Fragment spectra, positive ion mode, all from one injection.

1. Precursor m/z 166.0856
77.0405	8
78.0439	3
80.0528	2
91.0552	19	C7H7+ (loss of C2H5NO2)
92.0607	3
93.0732	2
94.0720	2
102.0484	8
103.0545	100	C8H7+ (loss of CH5NO2)
104.0592	9
105.0555	1
118.0624	6
119.0746	2
120.0816	14	C8H10N+ (loss of CH2O2)
121.0840	4
Annotation: Tentatively Phenylalanine, NC(Cc1ccccc1)C(=O)O or a related isomer (C9H11NO2, [M+H]+). This scan alone may not settle the call. Eluted at 1.0 min.
Structure candidates for C9H11NO2 [M+H]+, most likely first: 0.29 Phenylalanine, NC(Cc1ccccc1)C(=O)O; 0.71 not listed

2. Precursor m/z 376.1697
84.0448	21	C4H6NO+
84.0823	14
86.0994	14
113.0028	8
129.1035	9
130.0481	9
134.0496	8
135.0295	9	C4H7O5+
147.1141	9
152.0576	100	C7H8N2O2+•
153.0420	26	C7H7NO3+•
157.0565	8
171.1080	10
183.1119	10	C9H15N2O2+
187.0663	10
199.0677	9
213.9620	9
269.0997	10
Annotation: Tentative composition C15H26N3O8+. This spectrum alone may not be enough to confirm it. Eluted at 1.0 min.
Structure candidates for C15H25N3O8 [M+H]+, most likely first: 0.10 Val-Glu-Glu, CC(C)C(N)C(=O)NC(CCC(=O)O)C(=O)NC(CCC(=O)O)C(=O)O; 0.90 not listed

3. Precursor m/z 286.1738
84.0434	9
91.0536	4	C7H7+
109.0486	5
110.0731	10
112.0511	39	C4H6N3O+
116.0698	12	C5H10NO2+
129.1053	18
136.0605	100	C4H10NO4+
137.0585	6
147.1149	7
155.0813	6	C7H11N2O2+
173.0870	5
175.1206	5
184.1195	5
195.1050	6
214.0833	5	C8H12N3O4+ (loss of C5H12)
239.1530	8
250.1204	4
Annotation: Tentative composition C13H24N3O4+. This spectrum alone may not be enough to confirm it. Eluted at 1.7 min.

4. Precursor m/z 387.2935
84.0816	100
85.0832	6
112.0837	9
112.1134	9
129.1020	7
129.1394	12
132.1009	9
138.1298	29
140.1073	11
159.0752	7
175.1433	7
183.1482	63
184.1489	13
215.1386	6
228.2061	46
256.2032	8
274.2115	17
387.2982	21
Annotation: By mass alone: 140.1073 C8H14NO+, 129.1394 C7H17N2+. Eluted at 2.1 min.

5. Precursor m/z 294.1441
84.0466	16
84.0803	16	C5H10N+
110.0730	47
115.0554	17
120.0811	100	C8H10N+
123.0943	8
129.1036	31
130.0651	13	C9H8N+
131.0511	12
132.0799	10	C9H10N+
149.0533	9
158.0922	8	C6H12N3O2+
159.0031	8
174.0068	8
186.0996	8
195.1082	8
209.0956	8
223.1267	8
Annotation: Likely formula C14H19N3O4 ([M+H]+, ion C14H20N3O4+). Class: Carboxylic acids and derivatives. This scan alone may not settle the call. Eluted at 2.2 min.
Structure candidates for C14H19N3O4 [M+H]+, most likely first: 0.38 Gln-Phe, NC(=O)CCC(N)C(=O)NC(Cc1ccccc1)C(=O)O; 0.62 not listed

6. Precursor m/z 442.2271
116.0709	23	C5H10NO2+
129.1031	12	C6H13N2O+
131.0828	28
141.1012	100
142.1030	17
143.1182	9	C7H15N2O+
159.0760	21	C6H11N2O3+
169.0973	60	C8H13N2O2+
169.1310	11
170.0954	9
183.1088	9	C4H15N4O4+
187.0713	9	C7H11N2O4+
187.1112	22	C13H15O+
217.1175	19	C9H17N2O4+
227.1109	14
255.1514	9
308.1539	10
327.1657	10	C14H23N4O5+
Annotation: Likely formula C19H31N5O7 ([M+H]+, ion C19H32N5O7+). Class: Polypeptides. This scan alone may not settle the call. Eluted at 2.2 min.
Structure candidates for C19H31N5O7 [M+H]+, most likely first: 0.09 CC(N)C(=O)NC(CO)C(=O)N1CCCC1C(=O)NC(C)C(=O)N1CCCC1C(=O)O (in silico); 0.05 CC(NC(=O)C1CCCN1C(=O)C(C)NC(=O)C(N)CO)C(=O)N1CCCC1C(=O)O (in silico); 0.86 not listed

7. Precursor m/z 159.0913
87.0251	7
89.0401	42
90.0473	23	C7H6+•
104.0599	6
113.0368	5
115.0539	51	C9H7+ (loss of CH4N2)
117.0581	40	C8H7N+•
118.0620	8
129.0533	6
130.0649	100	C9H8N+ (loss of CH3N)
131.0719	16
132.0811	11	C9H10N+ (loss of HCN)
133.0832	12
140.0540	8
142.0666	9
143.0718	6
146.0651	7
157.0755	12
Annotation: Likely formula C10H10N2 ([M+H]+, ion C10H11N2+). This scan alone may not settle the call. Eluted at 2.2 min.
Structure candidates for C10H10N2 [M+H]+, most likely first: 0.08 Nicotyrine, Cn1cccc1-c1cccnc1; 0.04 1,5-Naphthalenediamine, Nc1cccc2c(N)cccc12; 0.03 2-methyl-8-quinolinamine, Cc1ccc2cccc(N)c2n1; 0.85 not listed

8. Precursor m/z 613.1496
97.0302	55
98.0325	7
136.0617	100	C5H6N5+
137.0660	10
146.0598	5
150.0756	8	C5H12NO4+
152.0570	53	C5H6N5O+
153.0465	5
188.0690	10
193.1009	8
232.0776	4	C4H14N3O8+
250.0965	10
268.1140	6	C8H18N3O7+
309.0392	10
348.0681	50
349.0693	7
444.0821	6
462.1009	18
Annotation: Likely formula C20H25N10O11P ([M+H]+, ion C20H26N10O11P+). Class: Purine nucleotides. Eluted at 2.3 min.
Structure candidates for C20H25N10O11P [M+H]+, most likely first: 0.14 Nc1nc2c(ncn2C2OC(CO)C(OP(=O)(O)OCC3OC(n4cnc5c(N)ncnc54)C(O)C3O)C2O)c(=O)[nH]1; 0.10 Nc1nc2c(ncn2C2OC(CO)C(O)C2OP(=O)(O)OCC2OC(n3cnc4c(N)ncnc43)C(O)C2O)c(=O)[nH]1; 0.08 Nc1nc2c(ncn2C2OC(COP(=O)(O)OC3C(CO)OC(n4cnc5c(N)ncnc54)C3O)C(O)C2O)c(=O)[nH]1; 0.68 not listed

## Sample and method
Source: Mus musculus
MS platform: maXis 4G
Preparation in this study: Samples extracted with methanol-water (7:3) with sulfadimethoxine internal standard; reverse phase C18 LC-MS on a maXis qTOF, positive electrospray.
Run details: material: duodenum; extract: methanol-water (7:3); treatment: vehicle
Study: Bile acids gavage experiment
Repository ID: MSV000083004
